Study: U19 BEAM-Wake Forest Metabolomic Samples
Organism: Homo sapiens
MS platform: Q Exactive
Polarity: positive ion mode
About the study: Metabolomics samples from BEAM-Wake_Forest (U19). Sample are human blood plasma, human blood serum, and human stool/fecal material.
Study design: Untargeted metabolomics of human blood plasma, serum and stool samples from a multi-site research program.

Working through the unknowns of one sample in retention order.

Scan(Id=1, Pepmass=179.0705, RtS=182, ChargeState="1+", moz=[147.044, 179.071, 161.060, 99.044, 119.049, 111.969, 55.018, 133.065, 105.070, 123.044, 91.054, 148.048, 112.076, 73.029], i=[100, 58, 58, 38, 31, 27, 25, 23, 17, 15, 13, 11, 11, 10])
Precursor loses H2O to 161.060, CH4O to 147.044, CH2O2 to 133.065, C2H4O2 to 119.049. Peaks explained: 161.060 C10H9O2+, 147.044 C9H7O2+, 99.044 C5H7O2+. Likely Coniferyl aldehyde, COc1cc(C=CC=O)ccc1O or a close isomer (C10H10O3, [M+H]+). (p = 0.73).
Possible structures for C10H10O3 [M+H]+ (probability): Coniferyl aldehyde, COc1cc(C=CC=O)ccc1O 0.46 | 3-(3-hydroxy-4-methoxyphenyl)prop-2-enal, COc1ccc(C=CC=O)cc1O 0.07 | 3-(2-hydroxy-3-methoxyphenyl)prop-2-enal, COc1cccc(C=CC=O)c1O 0.04 | none of these 0.43

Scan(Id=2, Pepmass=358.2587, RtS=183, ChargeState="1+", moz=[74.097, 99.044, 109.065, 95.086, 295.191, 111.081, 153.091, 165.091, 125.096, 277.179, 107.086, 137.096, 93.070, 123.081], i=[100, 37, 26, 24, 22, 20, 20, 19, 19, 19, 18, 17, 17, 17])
Assigned ions: 295.191 C17H27O4+, 109.065 C7H9O+, 99.044 C5H7O2+, 95.086 C7H11+. Tentative composition C19H36NO5+. (p = 0.81)

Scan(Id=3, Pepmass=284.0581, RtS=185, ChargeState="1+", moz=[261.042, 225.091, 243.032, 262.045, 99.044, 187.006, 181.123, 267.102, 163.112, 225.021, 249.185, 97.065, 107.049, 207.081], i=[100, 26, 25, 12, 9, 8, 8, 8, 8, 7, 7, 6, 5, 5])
Low-mass fragments fit 107.049 C7H7O+, 99.044 C5H7O2+, 97.065 C6H9O+. No confident formula. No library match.

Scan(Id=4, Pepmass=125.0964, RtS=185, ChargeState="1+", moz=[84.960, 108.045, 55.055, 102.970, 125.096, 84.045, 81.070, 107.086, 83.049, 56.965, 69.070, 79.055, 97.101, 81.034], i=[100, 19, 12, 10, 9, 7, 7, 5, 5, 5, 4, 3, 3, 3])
Ion C8H13O+, likely [M+H]+ of C8H12O; structure open. Some main peaks are unassigned, so the spectrum may be mixed.

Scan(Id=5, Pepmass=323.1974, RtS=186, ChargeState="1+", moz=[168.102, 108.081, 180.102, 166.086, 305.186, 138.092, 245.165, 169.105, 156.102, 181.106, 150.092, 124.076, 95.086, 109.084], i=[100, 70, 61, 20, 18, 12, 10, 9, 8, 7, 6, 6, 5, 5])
Precursor loses H2O to 305.186. Main product ions: 305.186 C17H25N2O3+, 180.102 C10H14NO2+, 168.102 C9H14NO2+, 166.086 C9H12NO2+, 138.092 C8H12NO+, 108.081 C7H10N+. Tentative composition C17H27N2O4+. (p = 0.64)

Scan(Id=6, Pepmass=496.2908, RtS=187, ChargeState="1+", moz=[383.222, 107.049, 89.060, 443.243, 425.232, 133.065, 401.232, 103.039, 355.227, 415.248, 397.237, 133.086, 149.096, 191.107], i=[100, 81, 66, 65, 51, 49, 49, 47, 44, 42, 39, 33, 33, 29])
Fragments: 383.222 C24H31O4+, 107.049 C7H7O+, 89.060 C4H9O2+. Tentative composition C26H42NO8+. (p = 0.59)

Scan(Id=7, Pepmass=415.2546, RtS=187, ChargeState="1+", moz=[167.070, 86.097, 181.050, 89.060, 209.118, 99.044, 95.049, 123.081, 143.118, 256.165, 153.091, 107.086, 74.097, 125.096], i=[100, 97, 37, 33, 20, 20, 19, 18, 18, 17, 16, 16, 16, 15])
Low-mass fragments fit 167.070 C9H11O3+, 153.091 C9H13O2+, 143.118 C7H15N2O+, 123.081 C8H11O+, 99.044 C5H7O2+, 95.049 C6H7O+, 89.060 C4H9O2+, 86.097 C5H12N+. Often a marker: 89.060 (polyethylene glycol unit), 86.097 (leucine or isoleucine immonium); isomers are possible. No confident formula. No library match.

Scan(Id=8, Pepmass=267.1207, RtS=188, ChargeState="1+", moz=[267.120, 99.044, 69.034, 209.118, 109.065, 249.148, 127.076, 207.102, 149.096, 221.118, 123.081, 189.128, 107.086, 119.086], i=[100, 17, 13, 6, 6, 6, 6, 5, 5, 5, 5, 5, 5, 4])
Tentative composition C12H20NaO5+. (p = 0.56)

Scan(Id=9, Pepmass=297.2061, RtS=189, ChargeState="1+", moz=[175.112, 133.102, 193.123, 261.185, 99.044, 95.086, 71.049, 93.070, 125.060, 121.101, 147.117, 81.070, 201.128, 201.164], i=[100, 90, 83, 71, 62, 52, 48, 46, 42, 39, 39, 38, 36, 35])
Precursor loses 2 H2O to 261.185. Fragments: 261.185 C17H25O2+, 193.123 C12H17O2+, 133.102 C10H13+, 99.044 C5H7O2+. Ion C17H29O4+, likely [M+H]+ of C17H28O4; structure open. (p = 0.77).
Possible structures for C17H28O4 [M+H]+ (probability): Albocycline K3, CC1=CC=CC(C)(O)CCC(=O)OC(C)C(C)CCC1O 0.11 | 2,3-dihydrocineromycin B, CC1=CCCC(C)C(C)OC(=O)CCC(C)(O)C=CC1O 0.07 | none of these 0.82

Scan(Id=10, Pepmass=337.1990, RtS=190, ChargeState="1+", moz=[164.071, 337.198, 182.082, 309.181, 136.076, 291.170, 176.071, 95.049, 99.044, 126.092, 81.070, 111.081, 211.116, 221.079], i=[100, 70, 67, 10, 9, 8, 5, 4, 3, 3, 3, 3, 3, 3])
Tentative composition C17H30NaO5+. Another ion of the same compound would help confirm this. Some main peaks are unassigned, so the spectrum may be mixed.

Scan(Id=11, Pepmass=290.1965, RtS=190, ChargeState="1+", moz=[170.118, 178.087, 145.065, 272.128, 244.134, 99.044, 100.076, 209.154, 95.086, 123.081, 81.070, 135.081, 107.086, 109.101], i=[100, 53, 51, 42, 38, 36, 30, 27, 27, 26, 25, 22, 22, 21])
Fragments: 170.118 C9H16NO2+, 145.065 C10H9O+, 99.044 C5H7O2+. Tentative composition C14H28NO5+. (p = 0.85)

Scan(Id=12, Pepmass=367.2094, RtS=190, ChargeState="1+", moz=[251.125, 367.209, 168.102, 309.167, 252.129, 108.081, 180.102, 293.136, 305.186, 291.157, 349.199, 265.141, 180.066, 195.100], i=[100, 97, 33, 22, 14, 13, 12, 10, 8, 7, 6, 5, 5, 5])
Ion C18H32NaO6+, likely [M+Na]+ of C18H32O6; structure open. (p = 0.81)

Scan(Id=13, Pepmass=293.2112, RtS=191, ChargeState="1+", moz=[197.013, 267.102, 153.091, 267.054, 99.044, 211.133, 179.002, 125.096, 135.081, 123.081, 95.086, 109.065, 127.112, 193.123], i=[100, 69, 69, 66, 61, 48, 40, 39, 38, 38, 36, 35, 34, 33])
Fragment formulas: 211.133 C12H19O3+, 153.091 C9H13O2+, 99.044 C5H7O2+. Tentative composition C18H29O3+. (p = 0.63)

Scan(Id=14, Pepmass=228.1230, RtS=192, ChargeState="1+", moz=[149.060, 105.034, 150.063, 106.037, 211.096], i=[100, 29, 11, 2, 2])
Main product ions: 149.060 C9H9O2+, 105.034 C7H5O+. Likely 2-(2-Hydroxyethoxy)ethyl benzoate, O=C(OCCOCCO)c1ccccc1 (C11H14O4, [M+NH4]+). Likely class: Benzene and substituted derivatives. (p = 0.82).
Possible structures for C11H14O4 [M+NH4]+ (probability): 2-(2-Hydroxyethoxy)ethyl benzoate, O=C(OCCOCCO)c1ccccc1 0.82 | none of these 0.18

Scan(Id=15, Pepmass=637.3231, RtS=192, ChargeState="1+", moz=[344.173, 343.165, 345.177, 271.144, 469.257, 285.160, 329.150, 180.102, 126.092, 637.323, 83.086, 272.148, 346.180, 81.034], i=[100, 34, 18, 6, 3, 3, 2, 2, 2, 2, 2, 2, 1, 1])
Ion C34H45N4O8+, likely [2M+H]+ of C17H22N2O4; structure open. Another ion of the same compound would help confirm this. (p = 0.72)

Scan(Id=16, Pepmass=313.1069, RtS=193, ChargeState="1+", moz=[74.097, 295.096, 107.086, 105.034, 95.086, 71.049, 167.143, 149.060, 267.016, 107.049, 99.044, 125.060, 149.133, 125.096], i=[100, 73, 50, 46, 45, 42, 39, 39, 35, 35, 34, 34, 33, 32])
Precursor loses H2O to 295.096. Fragment formulas: 295.096 C18H15O4+, 107.086 C8H11+. Ion C18H17O5+, likely [M+H]+ of C18H16O5; structure open. (p = 0.77)

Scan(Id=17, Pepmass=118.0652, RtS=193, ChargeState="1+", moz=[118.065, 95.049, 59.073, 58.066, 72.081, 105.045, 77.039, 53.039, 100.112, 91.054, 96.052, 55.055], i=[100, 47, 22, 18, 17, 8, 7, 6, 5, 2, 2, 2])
Ion formula C8H8N+; adduct and structure open.

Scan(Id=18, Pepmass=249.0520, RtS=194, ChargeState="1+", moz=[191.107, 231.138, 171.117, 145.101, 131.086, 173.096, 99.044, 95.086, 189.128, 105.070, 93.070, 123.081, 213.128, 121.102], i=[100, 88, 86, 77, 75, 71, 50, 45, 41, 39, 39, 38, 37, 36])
Tentative composition C11H14KO4+. A better scan would help confirm this.

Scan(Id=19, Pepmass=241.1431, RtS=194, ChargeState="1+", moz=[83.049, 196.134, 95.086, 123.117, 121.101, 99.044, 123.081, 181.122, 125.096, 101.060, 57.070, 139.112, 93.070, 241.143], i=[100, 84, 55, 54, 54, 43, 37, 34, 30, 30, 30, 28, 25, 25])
Precursor loses C2H4O2 to 181.122, C6H10O4 to 95.086. Tentative composition C13H21O4+. (p = 0.87).
Possible structures for C13H20O4 [M+H]+ (probability): bis(prop-2-enyl) heptanedioate, C=CCOC(=O)CCCCCC(=O)OCC=C 0.04 | C#CCOC(=O)CCCCCCCCC(=O)O (in silico) 0.03 | 9-acetyloxynona-2,7-dienyl acetate, CC(=O)OCC=CCCCC=CCOC(C)=O 0.03 | none of these 0.90

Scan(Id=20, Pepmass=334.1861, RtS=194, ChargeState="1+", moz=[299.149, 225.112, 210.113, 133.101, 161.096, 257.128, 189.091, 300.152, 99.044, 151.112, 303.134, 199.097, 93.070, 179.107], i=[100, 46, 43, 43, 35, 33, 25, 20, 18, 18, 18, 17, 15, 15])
Precursor loses H2O + NH3 to 299.149. A weak lead: MG 12:3;O3, C15H24O7, [M+NH4]+. (p = 0.76)

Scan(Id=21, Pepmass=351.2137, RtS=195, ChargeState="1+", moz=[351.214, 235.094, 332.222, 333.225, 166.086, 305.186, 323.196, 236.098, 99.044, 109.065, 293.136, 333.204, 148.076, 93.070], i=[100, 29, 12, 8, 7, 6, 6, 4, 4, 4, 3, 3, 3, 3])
Precursor loses H2O to 333.204. Ion C18H32NaO5+, likely [M+Na]+ of C18H32O5; structure open. Another ion of the same compound would help confirm this. (p = 0.71)

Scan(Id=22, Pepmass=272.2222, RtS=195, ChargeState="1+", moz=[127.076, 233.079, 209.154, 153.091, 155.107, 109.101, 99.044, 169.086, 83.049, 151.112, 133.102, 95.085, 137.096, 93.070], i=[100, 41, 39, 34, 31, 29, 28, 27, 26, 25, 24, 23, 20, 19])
Ion C15H30NO3+, likely [M+NH4]+ of C15H26O3; structure open. (p = 0.85)

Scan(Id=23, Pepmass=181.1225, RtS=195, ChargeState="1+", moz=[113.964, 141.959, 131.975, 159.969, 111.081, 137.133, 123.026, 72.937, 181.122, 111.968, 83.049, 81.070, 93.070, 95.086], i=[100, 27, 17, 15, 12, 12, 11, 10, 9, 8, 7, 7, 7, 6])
Precursor loses CO2 to 137.133. Ion formula C11H17O2+; adduct and structure open. A better scan would help confirm this. Some main peaks are unassigned, so the spectrum may be mixed.

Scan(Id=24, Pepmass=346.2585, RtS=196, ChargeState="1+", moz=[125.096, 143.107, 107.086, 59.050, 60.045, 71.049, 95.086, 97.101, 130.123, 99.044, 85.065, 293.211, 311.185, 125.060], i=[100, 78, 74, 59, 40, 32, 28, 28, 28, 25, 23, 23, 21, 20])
Fragment formulas: 143.107 C8H15O2+, 125.096 C8H13O+. Tentative composition C18H36NO5+. (p = 0.80)

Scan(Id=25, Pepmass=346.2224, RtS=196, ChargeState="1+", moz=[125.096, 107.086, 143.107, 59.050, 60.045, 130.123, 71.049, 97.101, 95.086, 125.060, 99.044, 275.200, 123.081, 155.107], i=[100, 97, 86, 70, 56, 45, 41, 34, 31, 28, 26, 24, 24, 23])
Tentative composition C17H32NO6+. (p = 0.88)

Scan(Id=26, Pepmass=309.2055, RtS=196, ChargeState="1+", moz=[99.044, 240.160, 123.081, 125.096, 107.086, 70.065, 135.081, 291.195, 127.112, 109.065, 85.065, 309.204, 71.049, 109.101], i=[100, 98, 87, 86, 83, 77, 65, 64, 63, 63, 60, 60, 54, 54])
Precursor loses H2O to 291.195. Low-mass fragments fit 135.081 C9H11O+, 127.112 C8H15O+, 125.096 C8H13O+, 123.081 C8H11O+, 109.065 C7H9O+, 107.086 C8H11+, 99.044 C5H7O2+, 70.065 C4H8N+. Often a marker: 70.065 (proline immonium); isomers are possible. No confident formula. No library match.

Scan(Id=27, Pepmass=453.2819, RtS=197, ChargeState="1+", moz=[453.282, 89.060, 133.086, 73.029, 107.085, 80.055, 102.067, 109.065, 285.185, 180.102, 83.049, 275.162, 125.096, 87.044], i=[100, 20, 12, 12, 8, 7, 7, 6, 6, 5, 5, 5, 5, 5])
Low-mass fragments fit 133.086 C6H13O3+, 125.096 C8H13O+, 109.065 C7H9O+, 107.085 C8H11+, 89.060 C4H9O2+, 87.044 C4H7O2+, 83.049 C5H7O+, 73.029 C3H5O2+. Often a marker: 133.086 (polyethylene glycol unit), 89.060 (polyethylene glycol unit); isomers are possible. No confident formula. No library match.

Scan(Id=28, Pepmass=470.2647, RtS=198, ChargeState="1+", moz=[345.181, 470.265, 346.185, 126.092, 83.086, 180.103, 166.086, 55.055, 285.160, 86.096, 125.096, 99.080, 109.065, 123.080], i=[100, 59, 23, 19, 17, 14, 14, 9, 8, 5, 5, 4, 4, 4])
Tentative composition C26H36N3O5+. May be an in-source fragment. (p = 0.85)

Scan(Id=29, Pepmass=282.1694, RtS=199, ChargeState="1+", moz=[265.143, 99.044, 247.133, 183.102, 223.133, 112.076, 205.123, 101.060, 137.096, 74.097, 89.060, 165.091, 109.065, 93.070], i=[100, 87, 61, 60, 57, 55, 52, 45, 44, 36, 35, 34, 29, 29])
Precursor loses NH3 to 265.143, H2O + NH3 to 247.133. Tentative composition C15H24NO4+. (p = 0.62)
